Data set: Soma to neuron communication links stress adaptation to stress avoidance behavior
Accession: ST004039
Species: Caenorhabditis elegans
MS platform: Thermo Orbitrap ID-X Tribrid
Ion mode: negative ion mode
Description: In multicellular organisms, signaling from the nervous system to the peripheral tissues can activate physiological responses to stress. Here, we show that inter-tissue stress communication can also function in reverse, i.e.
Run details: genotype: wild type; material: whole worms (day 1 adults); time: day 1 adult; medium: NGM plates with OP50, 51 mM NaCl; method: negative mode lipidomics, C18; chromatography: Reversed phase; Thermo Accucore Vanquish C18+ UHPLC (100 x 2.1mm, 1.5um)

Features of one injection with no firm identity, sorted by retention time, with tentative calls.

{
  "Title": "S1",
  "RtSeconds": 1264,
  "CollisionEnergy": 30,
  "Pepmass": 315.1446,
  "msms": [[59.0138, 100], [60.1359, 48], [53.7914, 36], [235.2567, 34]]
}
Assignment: Ion formula probably C15H23O7-. This ion alone may not settle the call. Much of the strong signal is not assigned to this ion.

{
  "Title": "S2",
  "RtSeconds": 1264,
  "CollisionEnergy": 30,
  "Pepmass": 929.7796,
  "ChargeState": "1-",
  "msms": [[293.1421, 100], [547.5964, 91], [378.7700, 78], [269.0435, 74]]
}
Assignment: Ion formula probably C58H105O8-.

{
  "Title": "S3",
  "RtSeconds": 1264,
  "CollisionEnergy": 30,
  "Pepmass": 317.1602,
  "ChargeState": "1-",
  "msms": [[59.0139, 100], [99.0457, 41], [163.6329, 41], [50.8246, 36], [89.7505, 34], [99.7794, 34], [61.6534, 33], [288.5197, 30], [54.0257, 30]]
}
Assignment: Ion formula probably C15H25O7-. Much of the strong signal is not assigned to this ion.

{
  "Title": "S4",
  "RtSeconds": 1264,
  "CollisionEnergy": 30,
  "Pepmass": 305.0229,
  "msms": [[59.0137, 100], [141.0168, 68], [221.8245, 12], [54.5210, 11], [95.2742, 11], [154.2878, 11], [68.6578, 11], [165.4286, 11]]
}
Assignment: Probably not a sample metabolite as such: salt cluster ion, C8H12O8Na3-. A better scan would help confirm this. The spectrum may be mixed.

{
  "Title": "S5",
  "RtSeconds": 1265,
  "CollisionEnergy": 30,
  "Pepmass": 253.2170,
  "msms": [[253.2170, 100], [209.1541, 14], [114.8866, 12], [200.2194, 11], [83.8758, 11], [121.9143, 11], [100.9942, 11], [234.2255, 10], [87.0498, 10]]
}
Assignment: Ion formula probably C16H29O2-.

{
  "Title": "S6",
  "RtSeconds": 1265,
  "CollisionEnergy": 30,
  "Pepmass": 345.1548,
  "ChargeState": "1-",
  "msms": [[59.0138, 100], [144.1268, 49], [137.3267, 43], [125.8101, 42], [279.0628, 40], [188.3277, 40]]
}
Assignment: The ion is C16H25O8-. A better scan would help confirm this. Much of the strong signal is not assigned to this ion.

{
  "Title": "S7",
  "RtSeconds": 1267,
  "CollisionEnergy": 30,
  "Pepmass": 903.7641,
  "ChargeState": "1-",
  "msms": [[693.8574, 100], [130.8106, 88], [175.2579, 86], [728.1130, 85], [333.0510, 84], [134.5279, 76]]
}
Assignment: Ion formula probably C56H103O8-. Much of the strong signal is not assigned to this ion.

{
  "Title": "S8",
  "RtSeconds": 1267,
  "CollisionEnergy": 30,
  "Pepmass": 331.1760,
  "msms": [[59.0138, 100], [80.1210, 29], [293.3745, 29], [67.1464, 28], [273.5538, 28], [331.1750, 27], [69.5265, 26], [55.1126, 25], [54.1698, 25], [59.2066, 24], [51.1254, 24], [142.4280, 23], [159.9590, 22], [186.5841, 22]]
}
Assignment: Ion formula probably C16H27O7-. A better scan would help confirm this. Much of the strong signal is not assigned to this ion. The spectrum may be mixed.

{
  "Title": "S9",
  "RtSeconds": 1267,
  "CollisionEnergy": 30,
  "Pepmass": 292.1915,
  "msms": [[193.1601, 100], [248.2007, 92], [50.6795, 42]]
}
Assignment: The ion is C17H26NO3-.

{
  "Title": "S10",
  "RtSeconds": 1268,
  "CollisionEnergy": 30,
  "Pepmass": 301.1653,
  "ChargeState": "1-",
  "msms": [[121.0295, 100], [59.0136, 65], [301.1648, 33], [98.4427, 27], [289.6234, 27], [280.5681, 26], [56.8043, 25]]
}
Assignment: Ion formula probably C15H25O6-. The spectrum may be mixed.
Peaks:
- 301.1648 C15H25O6- precursor
- 121.0295 C7H5O2-
- 59.0136 C2H3O2-

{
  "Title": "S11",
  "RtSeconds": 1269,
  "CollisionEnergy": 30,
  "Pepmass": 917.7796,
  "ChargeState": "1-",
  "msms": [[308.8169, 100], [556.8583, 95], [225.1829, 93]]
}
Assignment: Ion formula probably C57H105O8-. Much of the strong signal is not assigned to this ion.

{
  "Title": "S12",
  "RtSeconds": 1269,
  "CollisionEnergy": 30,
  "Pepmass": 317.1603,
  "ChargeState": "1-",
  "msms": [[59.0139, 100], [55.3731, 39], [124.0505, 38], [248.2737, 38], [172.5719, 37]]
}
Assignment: The ion is C15H25O7-. A better scan would help confirm this. Much of the strong signal is not assigned to this ion.

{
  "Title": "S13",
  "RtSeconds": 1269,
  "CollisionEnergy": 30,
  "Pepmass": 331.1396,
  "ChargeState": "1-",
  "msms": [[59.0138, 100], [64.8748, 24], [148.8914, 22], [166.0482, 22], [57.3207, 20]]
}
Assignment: Ion formula probably C15H23O8-.
Peaks:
- 59.0138 C2H3O2-

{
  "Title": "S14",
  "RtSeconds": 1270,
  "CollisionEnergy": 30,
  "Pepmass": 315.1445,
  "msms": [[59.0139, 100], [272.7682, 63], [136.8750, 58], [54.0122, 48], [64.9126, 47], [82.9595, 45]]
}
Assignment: Ion formula probably C15H23O7-. This ion alone may not settle the call. Much of the strong signal is not assigned to this ion. The spectrum may be mixed.

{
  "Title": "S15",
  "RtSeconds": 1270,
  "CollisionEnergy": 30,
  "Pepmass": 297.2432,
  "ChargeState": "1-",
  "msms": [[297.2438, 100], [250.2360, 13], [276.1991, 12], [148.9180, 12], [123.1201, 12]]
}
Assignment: The ion is C18H33O3-. A better scan would help confirm this. The spectrum may be mixed.

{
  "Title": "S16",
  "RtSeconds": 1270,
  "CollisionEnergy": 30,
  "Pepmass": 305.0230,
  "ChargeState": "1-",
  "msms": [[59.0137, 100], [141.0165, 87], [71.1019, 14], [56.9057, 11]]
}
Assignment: Probably not a sample metabolite as such: salt cluster ion, C8H12O8Na3-.

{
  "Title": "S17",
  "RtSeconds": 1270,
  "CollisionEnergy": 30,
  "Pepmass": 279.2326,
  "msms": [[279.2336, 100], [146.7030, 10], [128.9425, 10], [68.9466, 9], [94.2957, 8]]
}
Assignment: The ion is C18H31O2-. A better scan would help confirm this.

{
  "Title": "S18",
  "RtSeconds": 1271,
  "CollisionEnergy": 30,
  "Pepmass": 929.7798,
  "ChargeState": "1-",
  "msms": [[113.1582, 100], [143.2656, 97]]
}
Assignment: Ion formula probably C58H105O8-. A better scan would help confirm this. Much of the strong signal is not assigned to this ion.

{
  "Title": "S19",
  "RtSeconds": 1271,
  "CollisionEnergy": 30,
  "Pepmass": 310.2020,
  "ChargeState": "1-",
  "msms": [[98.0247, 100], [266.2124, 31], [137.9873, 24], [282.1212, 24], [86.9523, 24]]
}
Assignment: Ion formula probably C17H28NO4-.
Peaks:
- 266.2124 C16H28NO2- loss of CO2
- 98.0247 C4H4NO2-

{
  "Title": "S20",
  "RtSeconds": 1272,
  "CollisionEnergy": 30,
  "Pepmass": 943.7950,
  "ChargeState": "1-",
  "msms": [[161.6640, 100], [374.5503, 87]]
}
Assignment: Ion formula probably C59H107O8-. A better scan would help confirm this. Much of the strong signal is not assigned to this ion.

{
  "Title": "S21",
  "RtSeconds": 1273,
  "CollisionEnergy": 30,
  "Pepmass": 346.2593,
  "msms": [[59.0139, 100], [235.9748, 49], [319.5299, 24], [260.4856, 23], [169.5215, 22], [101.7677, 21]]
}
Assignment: Ion formula probably C18H36NO5-. Much of the strong signal is not assigned to this ion.

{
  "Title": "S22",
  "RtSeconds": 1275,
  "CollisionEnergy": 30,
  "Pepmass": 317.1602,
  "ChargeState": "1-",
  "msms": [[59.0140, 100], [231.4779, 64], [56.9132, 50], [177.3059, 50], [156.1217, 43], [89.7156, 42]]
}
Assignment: The ion is C15H25O7-. A better scan would help confirm this. Much of the strong signal is not assigned to this ion.

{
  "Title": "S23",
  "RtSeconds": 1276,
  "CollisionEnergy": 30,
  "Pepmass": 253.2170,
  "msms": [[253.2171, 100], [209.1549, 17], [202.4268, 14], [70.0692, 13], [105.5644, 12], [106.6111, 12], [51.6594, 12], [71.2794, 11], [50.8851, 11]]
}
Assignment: The ion is C16H29O2-. A better scan would help confirm this.

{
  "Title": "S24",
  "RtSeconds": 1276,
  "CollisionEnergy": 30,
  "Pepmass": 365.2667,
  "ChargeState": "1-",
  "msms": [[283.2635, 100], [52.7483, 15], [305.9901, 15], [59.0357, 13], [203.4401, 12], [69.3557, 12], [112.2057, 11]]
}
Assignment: Ion formula probably C20H38NaO4-. This ion alone may not settle the call.
Peaks:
- 283.2635 C18H35O2- loss of C2H3NaO2

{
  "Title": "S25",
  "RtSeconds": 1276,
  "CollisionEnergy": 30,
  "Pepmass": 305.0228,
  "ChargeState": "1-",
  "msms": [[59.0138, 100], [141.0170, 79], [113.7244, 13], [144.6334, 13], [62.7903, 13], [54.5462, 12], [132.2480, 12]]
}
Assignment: Probably not a sample metabolite as such: salt cluster ion, C8H12O8Na3-. The spectrum may be mixed.
